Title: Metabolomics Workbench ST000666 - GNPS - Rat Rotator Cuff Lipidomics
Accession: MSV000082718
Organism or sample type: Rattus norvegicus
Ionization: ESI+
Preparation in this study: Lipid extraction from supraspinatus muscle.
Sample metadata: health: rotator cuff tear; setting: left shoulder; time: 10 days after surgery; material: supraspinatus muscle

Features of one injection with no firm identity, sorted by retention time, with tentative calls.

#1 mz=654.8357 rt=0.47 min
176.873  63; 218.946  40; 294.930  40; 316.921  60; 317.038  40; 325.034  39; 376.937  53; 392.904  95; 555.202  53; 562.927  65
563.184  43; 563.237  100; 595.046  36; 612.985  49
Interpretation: Likely inorganic or metal-containing ion. Confidence 0.65.

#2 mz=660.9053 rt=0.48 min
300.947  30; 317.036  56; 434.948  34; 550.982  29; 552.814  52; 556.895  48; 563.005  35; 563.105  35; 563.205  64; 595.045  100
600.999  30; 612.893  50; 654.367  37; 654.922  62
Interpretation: Likely inorganic or metal-containing ion. A better scan would help confirm this. Confidence 0.68.

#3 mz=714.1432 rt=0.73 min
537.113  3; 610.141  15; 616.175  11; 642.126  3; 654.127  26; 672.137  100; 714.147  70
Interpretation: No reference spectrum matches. No formula scored well. Precursor loses C2H2O to 672.137, C2H4O2 to 654.127.

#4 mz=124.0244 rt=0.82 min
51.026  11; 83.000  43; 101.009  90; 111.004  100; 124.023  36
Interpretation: Probably not a sample metabolite as such: magnesium adduct ion, MgC4H6NO2+. Confidence 0.80.

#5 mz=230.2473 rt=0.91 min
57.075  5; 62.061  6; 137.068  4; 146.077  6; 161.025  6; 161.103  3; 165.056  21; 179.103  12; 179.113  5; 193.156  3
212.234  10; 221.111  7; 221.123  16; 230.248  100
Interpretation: Best ion formula, uncertain: C14H32NO+.

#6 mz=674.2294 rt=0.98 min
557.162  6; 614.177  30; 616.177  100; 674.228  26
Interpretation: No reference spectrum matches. Formula candidates: C33H37N3NaO11+ 0.09.

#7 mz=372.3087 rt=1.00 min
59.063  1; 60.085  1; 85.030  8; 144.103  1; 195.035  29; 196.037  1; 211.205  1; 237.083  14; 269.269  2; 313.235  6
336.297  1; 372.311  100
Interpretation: Best ion formula, uncertain: C21H42NO4+. This spectrum alone may not be enough to confirm it.

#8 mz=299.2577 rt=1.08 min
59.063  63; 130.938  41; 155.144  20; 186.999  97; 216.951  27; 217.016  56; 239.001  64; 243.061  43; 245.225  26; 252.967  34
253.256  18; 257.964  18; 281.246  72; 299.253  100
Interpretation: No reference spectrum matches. No formula scored well.

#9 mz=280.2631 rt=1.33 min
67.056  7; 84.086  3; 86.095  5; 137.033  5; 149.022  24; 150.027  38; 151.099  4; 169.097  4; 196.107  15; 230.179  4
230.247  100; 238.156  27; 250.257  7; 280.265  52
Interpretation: Best ion formula, uncertain: C18H34NO+.

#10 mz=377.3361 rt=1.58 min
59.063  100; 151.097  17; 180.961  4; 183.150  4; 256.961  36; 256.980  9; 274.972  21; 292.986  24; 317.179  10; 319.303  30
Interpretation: Best ion formula, uncertain: C20H45N2O4+. This ion alone may not settle the call. Some main peaks are unassigned, so the spectrum may be mixed.

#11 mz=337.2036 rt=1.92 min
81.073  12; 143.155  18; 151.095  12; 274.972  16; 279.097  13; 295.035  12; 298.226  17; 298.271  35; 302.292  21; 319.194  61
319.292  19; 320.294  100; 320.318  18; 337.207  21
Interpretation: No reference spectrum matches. No formula scored well. Precursor loses H2O to 319.194. By mass alone: 143.155 C8H19N2+.

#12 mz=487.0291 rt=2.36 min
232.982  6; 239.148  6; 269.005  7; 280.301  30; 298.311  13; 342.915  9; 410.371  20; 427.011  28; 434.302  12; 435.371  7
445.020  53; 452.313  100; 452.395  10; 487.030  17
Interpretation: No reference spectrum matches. No formula scored well. Precursor loses C2H2O to 445.020, C2H4O2 to 427.011.

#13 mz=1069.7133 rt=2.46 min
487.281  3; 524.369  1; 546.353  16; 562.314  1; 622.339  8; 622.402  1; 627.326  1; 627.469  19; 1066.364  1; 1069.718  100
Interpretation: The ion is C52H108N2NaO14P2+. This ion alone may not settle the call.

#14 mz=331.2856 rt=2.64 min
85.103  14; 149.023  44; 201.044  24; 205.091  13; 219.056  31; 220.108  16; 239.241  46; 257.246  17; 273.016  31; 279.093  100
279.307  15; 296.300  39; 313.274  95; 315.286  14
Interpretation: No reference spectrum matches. No formula scored well.

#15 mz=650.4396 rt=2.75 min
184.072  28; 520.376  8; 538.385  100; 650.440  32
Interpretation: A weak lead: PC 25:1;O, C33H64NO9P, [M+H]+. A better scan would help confirm this. Confidence 0.64.
Peak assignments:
184.072 C9H12O4+•
520.376 C27H55NO6P+
538.385 C27H57NO7P+
650.440 precursor

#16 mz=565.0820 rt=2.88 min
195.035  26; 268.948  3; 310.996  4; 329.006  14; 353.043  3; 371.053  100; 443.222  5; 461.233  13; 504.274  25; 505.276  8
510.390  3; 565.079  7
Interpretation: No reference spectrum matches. Formula candidates: C16H27N2O16P2+ 0.09.

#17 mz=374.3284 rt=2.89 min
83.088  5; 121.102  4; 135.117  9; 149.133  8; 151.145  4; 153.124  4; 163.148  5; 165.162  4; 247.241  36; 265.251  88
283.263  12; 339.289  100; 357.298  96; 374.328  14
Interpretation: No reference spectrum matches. No formula scored well. By mass alone: 149.133 C11H17+, 135.117 C10H15+.

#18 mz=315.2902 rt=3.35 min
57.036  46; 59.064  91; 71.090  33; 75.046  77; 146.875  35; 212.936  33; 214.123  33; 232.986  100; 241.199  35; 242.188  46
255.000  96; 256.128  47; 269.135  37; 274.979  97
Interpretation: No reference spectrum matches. No formula scored well.

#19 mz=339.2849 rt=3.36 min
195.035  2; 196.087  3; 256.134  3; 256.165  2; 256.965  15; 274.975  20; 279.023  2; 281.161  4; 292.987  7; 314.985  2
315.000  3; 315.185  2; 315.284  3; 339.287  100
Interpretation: Best ion formula, uncertain: C19H40NaO3+. This ion alone may not settle the call.

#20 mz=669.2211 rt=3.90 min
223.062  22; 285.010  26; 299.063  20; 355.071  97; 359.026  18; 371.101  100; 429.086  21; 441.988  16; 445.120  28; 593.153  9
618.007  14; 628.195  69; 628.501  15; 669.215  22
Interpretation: Likely siloxane background ion. Confidence 0.95.

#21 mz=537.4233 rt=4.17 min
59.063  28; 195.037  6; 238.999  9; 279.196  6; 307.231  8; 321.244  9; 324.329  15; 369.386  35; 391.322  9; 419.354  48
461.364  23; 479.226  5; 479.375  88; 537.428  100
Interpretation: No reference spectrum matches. Formula candidates: C31H57N2O5+ 0.13.

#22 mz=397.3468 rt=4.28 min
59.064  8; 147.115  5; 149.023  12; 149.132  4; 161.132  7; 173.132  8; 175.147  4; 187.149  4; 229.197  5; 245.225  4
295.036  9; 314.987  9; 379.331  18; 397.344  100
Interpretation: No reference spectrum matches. No formula scored well. By mass alone: 173.132 C13H17+, 149.132 C11H17+.

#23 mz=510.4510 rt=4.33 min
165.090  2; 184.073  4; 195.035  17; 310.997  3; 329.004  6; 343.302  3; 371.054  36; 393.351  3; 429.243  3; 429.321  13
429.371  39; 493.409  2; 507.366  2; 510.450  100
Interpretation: Best ion formula, uncertain: C31H60NO4+.

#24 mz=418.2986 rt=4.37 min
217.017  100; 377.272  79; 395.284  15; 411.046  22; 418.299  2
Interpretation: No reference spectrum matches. Formula candidates: C22H44NO4S+ 0.18.

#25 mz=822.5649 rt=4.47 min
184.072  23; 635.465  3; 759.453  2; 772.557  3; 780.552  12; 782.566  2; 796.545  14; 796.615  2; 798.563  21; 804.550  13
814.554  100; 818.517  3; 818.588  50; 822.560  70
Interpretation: Best ion formula, uncertain: C46H81NO9P+. A better scan would help confirm this.

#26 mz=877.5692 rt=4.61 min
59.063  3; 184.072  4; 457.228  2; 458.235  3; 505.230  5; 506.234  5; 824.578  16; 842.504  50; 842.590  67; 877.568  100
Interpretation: Best ion formula, uncertain: C48H82N2O10P+. This ion alone may not settle the call. Some main peaks are unassigned, so the spectrum may be mixed.

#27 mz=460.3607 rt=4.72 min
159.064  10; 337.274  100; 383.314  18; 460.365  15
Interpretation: Best ion formula, uncertain: C25H50NO6+. Some main peaks are unassigned, so the spectrum may be mixed.

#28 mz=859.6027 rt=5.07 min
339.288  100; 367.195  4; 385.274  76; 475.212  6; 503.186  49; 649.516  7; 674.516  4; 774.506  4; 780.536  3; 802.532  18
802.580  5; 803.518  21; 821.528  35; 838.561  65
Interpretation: Probably PI O-38:2, C47H89O12P, as [M+H-H2O]+. Confidence 0.76.
Peak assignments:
339.288 C21H39O3+
385.274 C25H37O3+
475.212 C22H36O9P+
649.516 C36H74O7P+
802.532 C43H79O11P+•

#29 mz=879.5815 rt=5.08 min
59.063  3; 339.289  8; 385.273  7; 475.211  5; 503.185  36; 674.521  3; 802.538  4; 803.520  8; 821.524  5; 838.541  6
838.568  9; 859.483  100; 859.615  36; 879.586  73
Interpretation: Best ion formula, uncertain: C48H84N2O10P+. This ion alone may not settle the call. Some main peaks are unassigned, so the spectrum may be mixed.
